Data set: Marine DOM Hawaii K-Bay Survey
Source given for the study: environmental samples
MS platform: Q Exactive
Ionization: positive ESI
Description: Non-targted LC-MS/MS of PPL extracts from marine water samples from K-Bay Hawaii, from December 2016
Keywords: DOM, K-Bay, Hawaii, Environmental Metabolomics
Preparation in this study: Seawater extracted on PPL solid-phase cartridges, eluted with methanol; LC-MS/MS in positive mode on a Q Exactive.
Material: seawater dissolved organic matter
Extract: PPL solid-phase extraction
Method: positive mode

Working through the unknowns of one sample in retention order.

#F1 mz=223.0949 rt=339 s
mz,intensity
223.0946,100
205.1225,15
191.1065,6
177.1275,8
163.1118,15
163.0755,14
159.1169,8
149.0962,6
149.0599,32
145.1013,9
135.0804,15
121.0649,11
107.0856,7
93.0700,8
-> C10H16NaO4+; most likely C10H16O4 as [M+Na]+. No structure assigned.
Fragment ions: 223.0946: C10H16NaO4+ precursor | 163.0755: C10H11O2+ (loss of H5NaO2) | 149.0962: C10H13O+ (loss of H3NaO3) | 149.0599: C9H9O2+ (loss of CH7NaO2) | 135.0804: C9H11O+ (loss of CH5NaO3) | 121.0649: C8H9O+ | 107.0856: C8H11+ | 93.0700: C7H9+

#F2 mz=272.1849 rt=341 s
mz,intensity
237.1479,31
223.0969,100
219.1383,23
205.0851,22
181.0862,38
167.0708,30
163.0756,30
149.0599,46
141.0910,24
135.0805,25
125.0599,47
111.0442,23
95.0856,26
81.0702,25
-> C14H26NO4+; most likely C14H22O4 as [M+NH4]+. No structure assigned.
Fragment ions: 237.1479: C14H21O3+ (loss of H2O + NH3) | 219.1383: C14H19O2+ (loss of 2 H2O + NH3) | 149.0599: C9H9O2+ | 141.0910: C8H13O2+ | 135.0805: C9H11O+ | 125.0599: C7H9O2+ | 111.0442: C6H7O2+ | 95.0856: C7H11+ | 81.0702: C6H9+

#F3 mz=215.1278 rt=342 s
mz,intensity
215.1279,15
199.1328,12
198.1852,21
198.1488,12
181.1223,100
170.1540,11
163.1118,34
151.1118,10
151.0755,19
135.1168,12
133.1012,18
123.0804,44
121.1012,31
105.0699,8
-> C11H19O4+; most likely C11H18O4 as [M+H]+. No structure assigned.

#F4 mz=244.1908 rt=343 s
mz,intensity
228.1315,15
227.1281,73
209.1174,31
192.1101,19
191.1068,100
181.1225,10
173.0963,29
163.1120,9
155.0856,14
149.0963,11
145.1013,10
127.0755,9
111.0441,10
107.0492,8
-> Best ion formula, uncertain: C13H26NO3+. A better scan would help confirm this. Some main peaks are unassigned, so the spectrum may be mixed.

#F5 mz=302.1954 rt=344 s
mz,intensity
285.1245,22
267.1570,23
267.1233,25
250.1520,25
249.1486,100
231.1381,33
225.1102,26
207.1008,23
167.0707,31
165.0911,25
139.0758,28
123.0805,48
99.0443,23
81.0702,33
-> Best ion formula, uncertain: C15H28NO5+. A better scan would help confirm this.
Fragment ions: 249.1486: C15H21O3+ (loss of 2 H2O + NH3) | 231.1381: C15H19O2+ (loss of H9NO3) | 207.1008: C12H15O3+ (loss of C3H13NO2) | 165.0911: C10H13O2+ | 139.0758: C8H11O2+ | 123.0805: C8H11O+ | 99.0443: C5H7O2+ | 81.0702: C6H9+

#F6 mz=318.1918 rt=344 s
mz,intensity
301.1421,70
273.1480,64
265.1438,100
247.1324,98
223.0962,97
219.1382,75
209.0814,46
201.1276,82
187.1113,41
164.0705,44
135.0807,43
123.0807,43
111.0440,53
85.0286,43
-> Best ion formula, uncertain: C15H28NO6+. This spectrum alone may not be enough to confirm it.
Fragment ions: 265.1438: C15H21O4+ (loss of 2 H2O + NH3) | 247.1324: C15H19O3+ (loss of H9NO3) | 223.0962: C12H15O4+ (loss of C3H13NO2) | 219.1382: C14H19O2+ (loss of CH9NO4) | 201.1276: C14H17O+ | 187.1113: C13H15O+ | 164.0705: C9H10NO2+ | 135.0807: C9H11O+ | 123.0807: C8H11O+ | 111.0440: C6H7O2+ | 85.0286: C4H5O2+

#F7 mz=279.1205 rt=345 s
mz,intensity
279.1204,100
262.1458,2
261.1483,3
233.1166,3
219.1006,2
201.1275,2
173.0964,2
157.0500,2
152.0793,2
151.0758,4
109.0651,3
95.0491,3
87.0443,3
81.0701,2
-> Best ion formula, uncertain: C13H20NaO5+. Another ion of the same compound would help confirm this.
Fragment ions: 279.1204: C13H20NaO5+ precursor | 173.0964: C12H13O+ | 157.0500: C7H9O4+ | 151.0758: C9H11O2+ | 109.0651: C7H9O+ | 95.0491: C6H7O+ | 87.0443: C4H7O2+ | 81.0701: C6H9+

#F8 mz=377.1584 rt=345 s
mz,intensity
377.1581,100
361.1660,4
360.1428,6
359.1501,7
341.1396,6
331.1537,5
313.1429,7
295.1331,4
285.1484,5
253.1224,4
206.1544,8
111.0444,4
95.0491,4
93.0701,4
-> Best ion formula, uncertain: C20H25O7+.
Fragment ions: 377.1581: C20H25O7+ precursor | 359.1501: C20H23O6+ (loss of H2O) | 341.1396: C20H21O5+ (loss of 2 H2O) | 331.1537: C19H23O5+ (loss of CH2O2) | 313.1429: C19H21O4+ (loss of CH2O2 + H2O) | 295.1331: C19H19O3+ (loss of CH6O4) | 285.1484: C18H21O3+ (loss of C2H4O4) | 253.1224: C17H17O2+ | 111.0444: C6H7O2+ | 95.0491: C6H7O+ | 93.0701: C7H9+

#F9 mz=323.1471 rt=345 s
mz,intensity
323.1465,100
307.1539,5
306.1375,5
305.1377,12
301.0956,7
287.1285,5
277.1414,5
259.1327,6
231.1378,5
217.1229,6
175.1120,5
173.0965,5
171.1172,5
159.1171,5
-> Best ion formula, uncertain: C15H24NaO6+.
Fragment ions: 323.1465: C15H24NaO6+ precursor | 305.1377: C15H22NaO5+ (loss of H2O) | 277.1414: C14H22NaO4+ (loss of CH2O2) | 231.1378: C15H19O2+ (loss of H5NaO4) | 217.1229: C14H17O2+ | 175.1120: C12H15O+ | 173.0965: C12H13O+ | 171.1172: C13H15+ | 159.1171: C12H15+

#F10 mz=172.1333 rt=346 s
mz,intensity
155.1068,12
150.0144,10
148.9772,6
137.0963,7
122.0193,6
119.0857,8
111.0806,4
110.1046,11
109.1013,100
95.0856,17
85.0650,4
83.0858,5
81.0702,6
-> C9H18NO2+; most likely C9H14O2 as [M+NH4]+. No structure assigned.
Fragment ions: 155.1068: C9H15O2+ (loss of NH3) | 137.0963: C9H13O+ (loss of H2O + NH3) | 119.0857: C9H11+ (loss of 2 H2O + NH3) | 111.0806: C7H11O+ (loss of C2H7NO) | 109.1013: C8H13+ (loss of CH5NO2) | 95.0856: C7H11+ (loss of C2H7NO2) | 85.0650: C5H9O+ (loss of C4H9NO) | 83.0858: C6H11+ (loss of C3H7NO2) | 81.0702: C6H9+ (loss of C3H9NO2)

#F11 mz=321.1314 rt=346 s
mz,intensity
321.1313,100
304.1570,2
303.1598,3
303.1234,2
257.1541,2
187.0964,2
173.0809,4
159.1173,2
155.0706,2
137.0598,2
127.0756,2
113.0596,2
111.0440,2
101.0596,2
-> Best ion formula, uncertain: C15H22NaO6+.
Fragment ions: 321.1313: C15H22NaO6+ precursor | 187.0964: C9H15O4+ | 173.0809: C8H13O4+ | 159.1173: C12H15+ | 155.0706: C8H11O3+ | 137.0598: C8H9O2+ | 127.0756: C7H11O2+ | 113.0596: C6H9O2+ | 111.0440: C6H7O2+ | 101.0596: C5H9O2+

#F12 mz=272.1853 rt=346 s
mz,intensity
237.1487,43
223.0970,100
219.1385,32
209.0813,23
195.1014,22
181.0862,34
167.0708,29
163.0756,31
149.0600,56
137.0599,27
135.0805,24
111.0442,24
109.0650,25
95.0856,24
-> C14H26NO4+; most likely C14H22O4 as [M+NH4]+. No structure assigned.
Fragment ions: 237.1487: C14H21O3+ (loss of H2O + NH3) | 219.1385: C14H19O2+ (loss of 2 H2O + NH3) | 195.1014: C11H15O3+ (loss of C3H11NO) | 149.0600: C9H9O2+ | 137.0599: C8H9O2+ | 135.0805: C9H11O+ | 111.0442: C6H7O2+ | 109.0650: C7H9O+ | 95.0856: C7H11+

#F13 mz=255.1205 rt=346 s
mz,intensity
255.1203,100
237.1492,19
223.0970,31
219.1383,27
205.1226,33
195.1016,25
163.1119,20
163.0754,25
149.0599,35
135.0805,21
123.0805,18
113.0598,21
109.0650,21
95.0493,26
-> Best ion formula, uncertain: C11H20NaO5+. A better scan would help confirm this.
Fragment ions: 255.1203: C11H20NaO5+ precursor | 195.1016: C11H15O3+ (loss of H5NaO2) | 163.1119: C11H15O+ (loss of H5NaO4) | 163.0754: C10H11O2+ (loss of CH9NaO3) | 149.0599: C9H9O2+ | 135.0805: C9H11O+ | 123.0805: C8H11O+ | 113.0598: C6H9O2+ | 109.0650: C7H9O+ | 95.0493: C6H7O+

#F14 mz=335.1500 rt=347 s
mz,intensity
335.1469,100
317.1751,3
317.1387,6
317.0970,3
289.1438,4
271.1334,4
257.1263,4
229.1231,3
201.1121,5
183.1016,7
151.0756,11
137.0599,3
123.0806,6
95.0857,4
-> C18H23O6+; most likely C18H22O6 as [M+H]+. No structure assigned.
Fragment ions: 335.1469: C18H23O6+ precursor | 317.1387: C18H21O5+ (loss of H2O) | 289.1438: C17H21O4+ (loss of CH2O2) | 271.1334: C17H19O3+ (loss of CH2O2 + H2O) | 229.1231: C15H17O2+ | 201.1121: C10H17O4+ | 183.1016: C10H15O3+ | 151.0756: C9H11O2+ | 137.0599: C8H9O2+ | 123.0806: C8H11O+ | 95.0857: C7H11+

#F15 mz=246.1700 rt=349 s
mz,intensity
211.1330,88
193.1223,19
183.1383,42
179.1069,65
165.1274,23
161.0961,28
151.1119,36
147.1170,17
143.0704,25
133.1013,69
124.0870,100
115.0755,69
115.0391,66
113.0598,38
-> Best ion formula, uncertain: C12H24NO4+.
Fragment ions: 211.1330: C12H19O3+ (loss of H2O + NH3) | 193.1223: C12H17O2+ (loss of 2 H2O + NH3) | 183.1383: C11H19O2+ (loss of CH5NO2) | 179.1069: C11H15O2+ (loss of CH9NO2) | 165.1274: C11H17O+ (loss of CH7NO3) | 161.0961: C11H13O+ (loss of CH11NO3) | 151.1119: C10H15O+ (loss of C2H9NO3) | 147.1170: C11H15+ (loss of CH9NO4) | 143.0704: C7H11O3+ | 133.1013: C10H13+ | 115.0755: C6H11O2+ | 115.0391: C5H7O3+ | 113.0598: C6H9O2+

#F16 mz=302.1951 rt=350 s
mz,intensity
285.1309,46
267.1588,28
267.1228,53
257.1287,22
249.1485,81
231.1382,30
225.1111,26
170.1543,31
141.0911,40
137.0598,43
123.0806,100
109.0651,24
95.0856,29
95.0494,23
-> The ion is C15H28NO5+. A better scan would help confirm this.
Fragment ions: 267.1588: C15H23O4+ (loss of H2O + NH3) | 249.1485: C15H21O3+ (loss of 2 H2O + NH3) | 231.1382: C15H19O2+ (loss of H9NO3) | 225.1111: C12H17O4+ (loss of C3H11NO) | 170.1543: C10H20NO+ | 141.0911: C8H13O2+ | 137.0598: C8H9O2+ | 123.0806: C8H11O+ | 109.0651: C7H9O+ | 95.0856: C7H11+ | 95.0494: C6H7O+

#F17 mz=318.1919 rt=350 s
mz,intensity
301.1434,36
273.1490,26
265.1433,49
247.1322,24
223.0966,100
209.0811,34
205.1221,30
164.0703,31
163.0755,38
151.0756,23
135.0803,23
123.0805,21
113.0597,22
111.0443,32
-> Best ion formula, uncertain: C15H28NO6+.
Fragment ions: 265.1433: C15H21O4+ (loss of 2 H2O + NH3) | 247.1322: C15H19O3+ (loss of H9NO3) | 223.0966: C12H15O4+ (loss of C3H13NO2) | 205.1221: C13H17O2+ | 164.0703: C9H10NO2+ | 163.0755: C10H11O2+ | 151.0756: C9H11O2+ | 135.0803: C9H11O+ | 123.0805: C8H11O+ | 113.0597: C6H9O2+ | 111.0443: C6H7O2+

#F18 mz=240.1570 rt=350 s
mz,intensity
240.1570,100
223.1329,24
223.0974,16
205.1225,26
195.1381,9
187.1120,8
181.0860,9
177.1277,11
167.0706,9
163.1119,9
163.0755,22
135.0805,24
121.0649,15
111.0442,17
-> Formula: undetermined. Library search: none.

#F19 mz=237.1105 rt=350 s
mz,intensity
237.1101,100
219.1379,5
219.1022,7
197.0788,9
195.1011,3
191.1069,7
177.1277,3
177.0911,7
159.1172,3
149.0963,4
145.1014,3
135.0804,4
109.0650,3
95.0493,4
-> C11H18NaO4+; most likely C11H18O4 as [M+Na]+. No structure assigned. Another ion of the same compound would help confirm this.
Fragment ions: 237.1101: C11H18NaO4+ precursor | 197.0788: C8H14NaO4+ (loss of C3H4) | 195.1011: C11H15O3+ (loss of H3NaO) | 177.0911: C11H13O2+ (loss of H5NaO2) | 149.0963: C10H13O+ (loss of CH5NaO3) | 145.1014: C11H13+ (loss of H5NaO4) | 135.0804: C9H11O+ | 109.0650: C7H9O+ | 95.0493: C6H7O+

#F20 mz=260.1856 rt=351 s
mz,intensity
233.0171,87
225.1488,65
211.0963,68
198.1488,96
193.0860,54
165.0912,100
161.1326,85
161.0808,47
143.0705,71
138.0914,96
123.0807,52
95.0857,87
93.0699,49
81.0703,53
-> Best ion formula, uncertain: C13H26NO4+.
Fragment ions: 225.1488: C13H21O3+ (loss of H2O + NH3) | 198.1488: C11H20NO2+ (loss of C2H6O2) | 165.0912: C10H13O2+ (loss of C3H13NO2) | 161.1326: C12H17+ (loss of CH9NO4) | 161.0808: C7H13O4+ (loss of C6H13N) | 143.0705: C7H11O3+ | 138.0914: C8H12NO+ | 123.0807: C8H11O+ | 95.0857: C7H11+ | 93.0699: C7H9+ | 81.0703: C6H9+

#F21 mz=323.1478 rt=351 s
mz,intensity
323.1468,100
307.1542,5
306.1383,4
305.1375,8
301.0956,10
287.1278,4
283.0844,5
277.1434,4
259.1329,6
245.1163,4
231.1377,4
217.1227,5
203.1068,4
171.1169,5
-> Precursor loses H2O to 305.1375, 2 H2O to 287.1278, CH2O2 to 277.1434, CH2O2 + H2O to 259.1329. Low-mass fragments fit 171.1169 C13H15+. Formula: undetermined. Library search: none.

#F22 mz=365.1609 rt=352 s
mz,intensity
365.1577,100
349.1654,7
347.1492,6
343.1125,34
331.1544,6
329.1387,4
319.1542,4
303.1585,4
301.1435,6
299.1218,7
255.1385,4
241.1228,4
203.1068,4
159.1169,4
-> C19H25O7+; most likely C19H24O7 as [M+H]+. No structure assigned.

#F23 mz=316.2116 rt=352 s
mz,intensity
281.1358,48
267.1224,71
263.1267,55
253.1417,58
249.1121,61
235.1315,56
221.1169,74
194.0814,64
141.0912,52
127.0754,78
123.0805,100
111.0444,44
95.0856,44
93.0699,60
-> Best ion formula, uncertain: C16H30NO5+.
Fragment ions: 221.1169: C13H17O3+ (loss of C3H13NO2) | 141.0912: C8H13O2+ | 127.0754: C7H11O2+ | 123.0805: C8H11O+ | 111.0444: C6H7O2+ | 95.0856: C7H11+ | 93.0699: C7H9+
Ranked candidates for C16H26O5 [M+NH4]+: Artemether, COC1OC2OC3(C)CCC4C(C)CCC(C1C)C24OO3 0.24 | COC(=O)C=C(C)C=CC1OC1(C)CCC(O)C(C)(C)O 0.04 | none of these 0.72

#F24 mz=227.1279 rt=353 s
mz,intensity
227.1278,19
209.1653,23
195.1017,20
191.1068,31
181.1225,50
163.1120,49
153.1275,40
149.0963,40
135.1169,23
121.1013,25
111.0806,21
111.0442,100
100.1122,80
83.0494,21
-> C12H19O4+; most likely C12H18O4 as [M+H]+. No structure assigned.
Fragment ions: 227.1278: C12H19O4+ precursor | 195.1017: C11H15O3+ (loss of CH4O) | 191.1068: C12H15O2+ (loss of 2 H2O) | 181.1225: C11H17O2+ (loss of CH2O2) | 163.1120: C11H15O+ (loss of CH2O2 + H2O) | 153.1275: C10H17O+ (loss of C2H2O3) | 149.0963: C10H13O+ (loss of C2H6O3) | 135.1169: C10H15+ (loss of C2H4O4) | 121.1013: C9H13+ | 111.0806: C7H11O+ | 111.0442: C6H7O2+ | 83.0494: C5H7O+

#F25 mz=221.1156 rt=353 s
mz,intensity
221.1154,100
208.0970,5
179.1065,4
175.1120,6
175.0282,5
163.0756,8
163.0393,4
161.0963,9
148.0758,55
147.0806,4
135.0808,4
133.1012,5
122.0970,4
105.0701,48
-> Best ion formula, uncertain: C11H18NaO3+. Another ion of the same compound would help confirm this.

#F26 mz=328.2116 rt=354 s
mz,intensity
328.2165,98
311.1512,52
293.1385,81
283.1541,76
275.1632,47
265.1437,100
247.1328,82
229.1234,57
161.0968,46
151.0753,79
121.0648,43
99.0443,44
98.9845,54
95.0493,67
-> Precursor loses C2H7N to 283.1541. Low-mass fragments fit 99.0443 C5H7O2+, 95.0493 C6H7O+. Formula: undetermined. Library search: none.

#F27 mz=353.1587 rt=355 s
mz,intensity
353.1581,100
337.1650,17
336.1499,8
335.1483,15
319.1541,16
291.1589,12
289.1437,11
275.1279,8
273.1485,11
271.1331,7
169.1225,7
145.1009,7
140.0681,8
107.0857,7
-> Reads as calcium adduct ion (CaC12H29N2O7+).

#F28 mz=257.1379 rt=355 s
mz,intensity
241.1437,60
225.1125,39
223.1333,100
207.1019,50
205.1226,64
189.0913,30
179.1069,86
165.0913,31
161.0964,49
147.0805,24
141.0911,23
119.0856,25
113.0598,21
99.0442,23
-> Best ion formula, uncertain: C13H21O5+.
Fragment ions: 225.1125: C12H17O4+ (loss of CH4O) | 207.1019: C12H15O3+ (loss of CH6O2) | 189.0913: C12H13O2+ (loss of CH8O3) | 179.1069: C11H15O2+ (loss of C2H6O3) | 165.0913: C10H13O2+ (loss of C3H8O3) | 161.0964: C11H13O+ (loss of C2H8O4) | 147.0805: C10H11O+ | 141.0911: C8H13O2+ | 119.0856: C9H11+ | 113.0598: C6H9O2+ | 99.0442: C5H7O2+

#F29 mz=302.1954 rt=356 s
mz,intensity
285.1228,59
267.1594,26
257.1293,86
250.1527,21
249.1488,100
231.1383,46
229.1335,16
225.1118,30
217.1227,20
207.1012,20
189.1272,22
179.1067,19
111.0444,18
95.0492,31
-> Best ion formula, uncertain: C15H28NO5+.
Fragment ions: 267.1594: C15H23O4+ (loss of H2O + NH3) | 249.1488: C15H21O3+ (loss of 2 H2O + NH3) | 231.1383: C15H19O2+ (loss of H9NO3) | 225.1118: C12H17O4+ (loss of C3H11NO) | 217.1227: C14H17O2+ (loss of CH11NO3) | 207.1012: C12H15O3+ (loss of C3H13NO2) | 189.1272: C13H17O+ | 111.0444: C6H7O2+ | 95.0492: C6H7O+
